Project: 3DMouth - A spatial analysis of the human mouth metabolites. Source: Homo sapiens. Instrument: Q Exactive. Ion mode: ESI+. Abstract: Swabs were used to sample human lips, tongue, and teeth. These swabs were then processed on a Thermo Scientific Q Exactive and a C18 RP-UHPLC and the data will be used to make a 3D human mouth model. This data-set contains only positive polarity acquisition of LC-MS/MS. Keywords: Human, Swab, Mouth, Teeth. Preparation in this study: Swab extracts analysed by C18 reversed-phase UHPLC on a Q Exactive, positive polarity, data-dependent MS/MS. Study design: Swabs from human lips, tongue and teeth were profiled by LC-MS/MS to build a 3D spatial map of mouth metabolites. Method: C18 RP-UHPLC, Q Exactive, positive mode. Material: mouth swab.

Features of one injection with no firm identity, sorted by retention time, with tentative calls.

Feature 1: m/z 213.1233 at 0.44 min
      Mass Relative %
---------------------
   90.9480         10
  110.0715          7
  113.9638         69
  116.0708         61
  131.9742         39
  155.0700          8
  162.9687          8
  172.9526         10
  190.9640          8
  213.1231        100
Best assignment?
The ion is C10H17N2O3+.

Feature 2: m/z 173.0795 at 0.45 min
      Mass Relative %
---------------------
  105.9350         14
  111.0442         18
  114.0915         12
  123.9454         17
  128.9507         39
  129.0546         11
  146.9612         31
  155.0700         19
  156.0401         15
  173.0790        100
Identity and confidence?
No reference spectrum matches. No confident formula.

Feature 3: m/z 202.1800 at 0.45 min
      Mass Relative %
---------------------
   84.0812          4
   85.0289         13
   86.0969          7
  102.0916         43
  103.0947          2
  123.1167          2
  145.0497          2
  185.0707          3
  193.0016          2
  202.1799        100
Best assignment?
[M+H]+ of C11H23NO2, probably 4-Hydroxy-1-(2-hydroxyethyl)-2,2,6,6-tetramethylpiperidine, CC1(C)CC(O)CC(C)(C)N1CCO. Likely class: Piperidines.
Peaks:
- 202.1799 C11H24NO2+ precursor
- 123.1167 C9H15+ loss of C2H9NO2
- 102.0916 C5H12NO+
- 86.0969 C5H12N+
- 85.0289 C4H5O2+
- 84.0812 C5H10N+ tetrahydropyridinium (piperidine type)
Structure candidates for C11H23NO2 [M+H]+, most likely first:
- 73% 4-Hydroxy-1-(2-hydroxyethyl)-2,2,6,6-tetramethylpiperidine, CC1(C)CC(O)CC(C)(C)N1CCO
- 3% 1-hydroxy-2,2,6-trimethyl-6-propylpiperidin-4-ol, CCCC1(C)CC(O)CC(C)(C)N1O
- 24% something else

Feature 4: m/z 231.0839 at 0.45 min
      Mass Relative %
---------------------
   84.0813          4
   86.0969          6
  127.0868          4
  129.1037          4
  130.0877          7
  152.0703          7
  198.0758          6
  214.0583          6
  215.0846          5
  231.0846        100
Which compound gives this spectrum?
Best ion formula, uncertain: C9H12N4NaO2+. Another ion of the same compound would help confirm this.

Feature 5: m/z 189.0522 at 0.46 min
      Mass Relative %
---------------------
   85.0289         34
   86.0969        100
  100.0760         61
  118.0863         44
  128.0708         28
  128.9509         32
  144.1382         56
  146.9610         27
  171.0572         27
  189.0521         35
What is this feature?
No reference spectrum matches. No confident formula. Small ions: 85.0289 C4H5O2+.

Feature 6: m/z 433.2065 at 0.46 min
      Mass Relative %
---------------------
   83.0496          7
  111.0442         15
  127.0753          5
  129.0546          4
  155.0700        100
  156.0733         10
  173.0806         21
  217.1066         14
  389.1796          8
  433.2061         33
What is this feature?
Tentatively 1,4,7,14,17,20-hexaoxacyclohexacosane-8,13,21,26-tetrone, O=C1CCCCC(=O)OCCOCCOC(=O)CCCCC(=O)OCCOCCO1 (C20H32O10, [M+H]+). Likely class: Carboxylic acids and derivatives.
Peaks:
- 433.2061 C20H33O10+ precursor
- 389.1796 C18H29O9+ loss of C2H4O
- 217.1066 C10H17O5+
- 173.0806 C8H13O4+
- 129.0546 C6H9O3+
- 127.0753 C7H11O2+
- 111.0442 C6H7O2+
- 83.0496 C5H7O+
Structure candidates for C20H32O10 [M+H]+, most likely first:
- 67% 1,4,7,14,17,20-hexaoxacyclohexacosane-8,13,21,26-tetrone, O=C1CCCCC(=O)OCCOCCOC(=O)CCCCC(=O)OCCOCCO1
- 33% something else

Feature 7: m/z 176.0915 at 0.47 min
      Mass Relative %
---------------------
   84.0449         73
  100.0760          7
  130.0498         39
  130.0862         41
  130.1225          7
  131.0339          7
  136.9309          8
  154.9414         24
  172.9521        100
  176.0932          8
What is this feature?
The ion is C7H14NO4+. Likely class: Carboxylic acids and derivatives.
Peaks:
- 176.0932 C7H14NO4+ precursor
- 131.0339 C5H7O4+ loss of C2H7N
- 130.0862 C6H12NO2+ loss of CH2O2
- 130.0498 C5H8NO3+ loss of C2H6O
- 100.0760 C5H10NO+ loss of C2H4O3
- 84.0449 C4H6NO+ loss of C3H8O3

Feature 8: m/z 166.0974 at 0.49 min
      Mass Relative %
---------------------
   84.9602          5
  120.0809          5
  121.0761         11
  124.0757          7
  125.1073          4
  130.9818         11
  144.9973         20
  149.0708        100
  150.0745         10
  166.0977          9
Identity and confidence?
Ion C8H12N3O+, likely [M+H]+ of C8H11N3O; structure open.
Peaks:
- 166.0977 C8H12N3O+ precursor
- 149.0708 C8H9N2O+ loss of NH3
- 124.0757 C7H10NO+ loss of CH2N2
- 121.0761 C7H9N2+ loss of CH3NO
Structure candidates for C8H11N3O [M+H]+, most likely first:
- 25% (3-amino-4-methylphenyl)urea, Cc1ccc(NC(N)=O)cc1N
- 11% (5-amino-2-methylphenyl)urea, Cc1ccc(N)cc1NC(N)=O
- 3% (3-amino-2-methylphenyl)urea, Cc1c(N)cccc1NC(N)=O
- 61% something else

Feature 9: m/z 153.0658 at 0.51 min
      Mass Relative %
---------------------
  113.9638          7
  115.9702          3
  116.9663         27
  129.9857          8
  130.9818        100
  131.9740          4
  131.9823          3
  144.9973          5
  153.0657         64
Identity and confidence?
Ion C7H9N2O2+, likely [M+H]+ of C7H8N2O2; structure open. Much of the strong signal is not assigned to this ion.

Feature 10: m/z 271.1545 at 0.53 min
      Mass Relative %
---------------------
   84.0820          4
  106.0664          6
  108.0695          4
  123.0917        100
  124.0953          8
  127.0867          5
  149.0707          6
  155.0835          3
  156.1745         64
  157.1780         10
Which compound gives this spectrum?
Best ion formula, uncertain: C15H19N4O+.
Peaks:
- 149.0707 C8H9N2O+
- 127.0867 C6H11N2O+
- 123.0917 C7H11N2+
- 106.0664 C7H8N+
Structure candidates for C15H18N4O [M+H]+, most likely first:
- 45% 1,3-bis(5-amino-2-methylphenyl)urea, Cc1ccc(N)cc1NC(=O)Nc1cc(N)ccc1C
- 5% 1,3-bis(3-amino-4-methylphenyl)urea, Cc1ccc(NC(=O)Nc2ccc(C)c(N)c2)cc1N
- 3% 1,3-bis(3-amino-2-methylphenyl)urea, Cc1c(N)cccc1NC(=O)Nc1cccc(N)c1C
- 47% something else

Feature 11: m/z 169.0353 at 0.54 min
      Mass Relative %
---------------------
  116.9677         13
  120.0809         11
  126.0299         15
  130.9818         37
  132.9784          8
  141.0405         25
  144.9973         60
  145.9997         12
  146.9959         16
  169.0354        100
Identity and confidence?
The ion is C5H5N4O3+.

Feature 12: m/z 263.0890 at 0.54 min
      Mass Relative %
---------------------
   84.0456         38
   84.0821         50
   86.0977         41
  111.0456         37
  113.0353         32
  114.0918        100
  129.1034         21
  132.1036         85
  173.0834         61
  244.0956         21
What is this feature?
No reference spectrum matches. No confident formula. Small ions: 129.1034 C6H13N2O+, 84.0456 C4H6NO+.

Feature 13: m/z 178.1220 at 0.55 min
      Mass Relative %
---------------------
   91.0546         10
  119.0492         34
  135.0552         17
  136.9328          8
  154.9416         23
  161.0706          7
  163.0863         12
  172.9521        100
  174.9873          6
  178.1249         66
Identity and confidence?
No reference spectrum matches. No confident formula. Mass differences fit C3H9N to 119.0492. Small ions: 91.0546 C7H7+.

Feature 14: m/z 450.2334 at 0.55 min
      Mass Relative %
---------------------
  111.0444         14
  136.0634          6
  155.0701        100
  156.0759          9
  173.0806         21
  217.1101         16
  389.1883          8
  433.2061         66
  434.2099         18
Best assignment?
[M+NH4]+ of C20H32O10, probably 1,4,7,14,17,20-hexaoxacyclohexacosane-8,13,21,26-tetrone, O=C1CCCCC(=O)OCCOCCOC(=O)CCCCC(=O)OCCOCCO1. Likely class: Carboxylic acids and derivatives.
Peaks:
- 433.2061 C20H33O10+ loss of NH3
- 217.1101 C13H15NO2+•
- 173.0806 C8H13O4+
- 111.0444 C6H7O2+
Structure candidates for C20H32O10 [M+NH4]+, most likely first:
- 73% 1,4,7,14,17,20-hexaoxacyclohexacosane-8,13,21,26-tetrone, O=C1CCCCC(=O)OCCOCCOC(=O)CCCCC(=O)OCCOCCO1
- 27% something else

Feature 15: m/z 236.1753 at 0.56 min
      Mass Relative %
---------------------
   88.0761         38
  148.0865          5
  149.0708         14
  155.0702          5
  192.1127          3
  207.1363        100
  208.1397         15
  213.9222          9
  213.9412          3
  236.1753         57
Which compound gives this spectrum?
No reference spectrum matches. Candidate ion formulas, none certain: C13H22N3O+, score 0.68. Top candidate: [M+H]+ of C13H21N3O. If C13H22N3O+: fragments: 149.0708 C8H9N2O+, 148.0865 C8H10N3+, 88.0761 C4H10NO+.

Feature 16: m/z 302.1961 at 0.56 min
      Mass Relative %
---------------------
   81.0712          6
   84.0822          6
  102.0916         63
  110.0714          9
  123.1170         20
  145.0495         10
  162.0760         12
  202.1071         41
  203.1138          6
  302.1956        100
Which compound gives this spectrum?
Best ion formula, uncertain: C15H28NO5+. A better scan would help confirm this.
Peaks:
- 302.1956 C15H28NO5+ precursor
- 202.1071 C9H16NO4+
- 162.0760 C6H12NO4+
- 145.0495 C6H9O4+
- 123.1170 C9H15+
- 102.0916 C5H12NO+
- 84.0822 C5H10N+
- 81.0712 C6H9+
Structure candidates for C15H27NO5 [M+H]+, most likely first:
- 38% CC1(C)CC(O)CC(C)(C)N1CCOC(=O)CCC(=O)O
- 62% something else

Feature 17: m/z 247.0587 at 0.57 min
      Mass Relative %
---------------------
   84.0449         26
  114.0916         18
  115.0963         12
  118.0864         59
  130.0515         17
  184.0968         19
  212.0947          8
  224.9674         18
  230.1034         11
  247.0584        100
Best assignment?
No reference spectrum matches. No confident formula. Small ions: 118.0864 C5H12NO2+, 84.0449 C4H6NO+.

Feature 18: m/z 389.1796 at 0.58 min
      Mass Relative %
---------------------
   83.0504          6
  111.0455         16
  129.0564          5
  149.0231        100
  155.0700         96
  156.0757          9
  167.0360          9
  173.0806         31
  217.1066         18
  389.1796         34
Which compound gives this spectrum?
Tentatively 1,4,7,14,17-pentaoxacyclotricosane-8,13,18,23-tetrone, O=C1CCCCC(=O)OCCOC(=O)CCCCC(=O)OCCOCCO1 (C18H28O9, [M+H]+).
Peaks:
- 389.1796 C18H29O9+ precursor
- 217.1066 C10H17O5+
- 173.0806 C8H13O4+
- 149.0231 C8H5O3+
- 111.0455 C6H7O2+
- 83.0504 C5H7O+
Structure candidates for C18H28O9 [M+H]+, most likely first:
- 65% 1,4,7,14,17-pentaoxacyclotricosane-8,13,18,23-tetrone, O=C1CCCCC(=O)OCCOC(=O)CCCCC(=O)OCCOCCO1
- 35% something else

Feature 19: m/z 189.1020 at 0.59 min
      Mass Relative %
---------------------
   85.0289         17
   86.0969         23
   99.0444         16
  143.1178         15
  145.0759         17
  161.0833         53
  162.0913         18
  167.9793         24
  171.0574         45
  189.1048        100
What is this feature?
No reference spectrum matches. No confident formula. Mass differences fit HCN to 162.0913. Small ions: 145.0759 C9H9N2+, 86.0969 C5H12N+.

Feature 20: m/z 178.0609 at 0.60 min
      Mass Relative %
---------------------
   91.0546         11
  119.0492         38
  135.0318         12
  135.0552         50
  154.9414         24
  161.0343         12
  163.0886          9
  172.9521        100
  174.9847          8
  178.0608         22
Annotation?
The ion is C8H8N3O2+.

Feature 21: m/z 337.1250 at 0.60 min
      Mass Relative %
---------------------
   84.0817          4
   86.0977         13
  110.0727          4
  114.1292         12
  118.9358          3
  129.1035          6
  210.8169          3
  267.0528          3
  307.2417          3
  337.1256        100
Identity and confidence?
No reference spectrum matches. No confident formula. Small ions: 129.1035 C6H13N2O+, 86.0977 C5H12N+, 84.0817 C5H10N+.

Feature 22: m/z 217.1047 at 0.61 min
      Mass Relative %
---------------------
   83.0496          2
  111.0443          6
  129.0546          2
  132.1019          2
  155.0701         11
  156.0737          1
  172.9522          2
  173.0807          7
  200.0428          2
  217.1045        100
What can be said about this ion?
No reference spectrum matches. No confident formula.

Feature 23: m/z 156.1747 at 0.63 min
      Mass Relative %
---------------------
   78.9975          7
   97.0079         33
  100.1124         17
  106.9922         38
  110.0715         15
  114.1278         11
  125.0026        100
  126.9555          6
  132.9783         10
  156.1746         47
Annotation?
The ion is C10H22N+. Much of the strong signal is not assigned to this ion.

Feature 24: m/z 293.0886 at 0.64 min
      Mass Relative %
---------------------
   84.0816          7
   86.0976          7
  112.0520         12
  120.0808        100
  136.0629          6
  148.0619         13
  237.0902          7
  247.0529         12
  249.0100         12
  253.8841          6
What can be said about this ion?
Best ion formula, uncertain: C12H18KN2O4+. Another ion of the same compound would help confirm this.
Peaks:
- 237.0902 C11H18KO3+ loss of CN2O
- 148.0619 C5H10NO4+
- 120.0808 C8H10N+
- 112.0520 C4H11KN+
- 86.0976 C5H12N+
- 84.0816 C5H10N+

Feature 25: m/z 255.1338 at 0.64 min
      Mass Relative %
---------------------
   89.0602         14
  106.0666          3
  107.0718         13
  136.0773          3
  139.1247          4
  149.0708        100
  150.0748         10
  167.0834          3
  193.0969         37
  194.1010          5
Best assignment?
Tentatively Cc1ccc(NC(=O)OCCOCCO)cc1N or a related isomer (C12H18N2O4, [M+H]+). Likely class: Benzene and substituted derivatives.
Peaks:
- 193.0969 C10H13N2O2+ loss of C2H6O2
- 149.0708 C8H9N2O+
- 89.0602 C4H9O2+
Structure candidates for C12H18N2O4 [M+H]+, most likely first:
- 39% Cc1ccc(NC(=O)OCCOCCO)cc1N
- 21% Cc1ccc(N)cc1NC(=O)OCCOCCO
- 15% Cc1c(N)cccc1NC(=O)OCCOCCO
- 25% something else

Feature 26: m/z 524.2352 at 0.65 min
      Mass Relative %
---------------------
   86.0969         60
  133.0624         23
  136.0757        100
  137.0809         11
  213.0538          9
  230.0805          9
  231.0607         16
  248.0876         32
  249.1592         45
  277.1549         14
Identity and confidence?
Ion C23H34N5O9+, likely [M+H]+ of C23H33N5O9; structure open. Likely class: Polypeptides.
Peaks:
- 277.1549 C15H21N2O3+
- 249.1592 C14H21N2O2+
- 248.0876 C8H14N3O6+
- 231.0607 C8H11N2O6+
- 136.0757 C8H10NO+
- 86.0969 C5H12N+
Structure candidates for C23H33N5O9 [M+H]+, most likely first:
- 7% CCC(C)C(N)C(=O)NC(Cc1ccc(O)cc1)C(=O)NC(CC(=O)O)C(=O)NC(CC(N)=O)C(=O)O (in silico)
- 6% CC(C)CC(N)C(=O)NC(Cc1ccc(O)cc1)C(=O)NC(CC(=O)O)C(=O)NC(CC(N)=O)C(=O)O (in silico)
- 87% something else

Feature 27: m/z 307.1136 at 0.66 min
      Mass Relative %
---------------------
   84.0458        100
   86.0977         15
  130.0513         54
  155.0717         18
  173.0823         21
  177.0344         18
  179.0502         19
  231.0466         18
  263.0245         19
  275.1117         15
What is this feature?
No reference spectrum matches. No confident formula. Small ions: 86.0977 C5H12N+, 84.0458 C4H6NO+.

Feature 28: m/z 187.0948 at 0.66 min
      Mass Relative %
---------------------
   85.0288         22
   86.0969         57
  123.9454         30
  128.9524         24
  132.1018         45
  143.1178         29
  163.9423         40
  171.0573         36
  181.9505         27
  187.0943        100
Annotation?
Likely inorganic or metal-containing ion. A better scan would help confirm this.

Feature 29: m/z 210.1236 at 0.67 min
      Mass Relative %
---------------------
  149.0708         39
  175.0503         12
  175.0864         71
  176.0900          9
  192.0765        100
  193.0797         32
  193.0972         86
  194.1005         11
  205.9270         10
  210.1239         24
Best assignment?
Ion C10H16N3O2+, likely [M+H]+ of C10H15N3O2; structure open. Likely class: Benzene and substituted derivatives.
Peaks:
- 210.1239 C10H16N3O2+ precursor
- 193.0972 C10H13N2O2+ loss of NH3
- 175.0864 C10H11N2O+ loss of H2O + NH3
- 149.0708 C8H9N2O+ loss of C2H7NO

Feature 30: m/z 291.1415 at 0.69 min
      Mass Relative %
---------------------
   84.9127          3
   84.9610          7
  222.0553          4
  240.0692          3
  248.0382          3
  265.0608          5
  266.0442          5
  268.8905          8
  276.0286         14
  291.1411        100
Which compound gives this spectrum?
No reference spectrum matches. No confident formula.
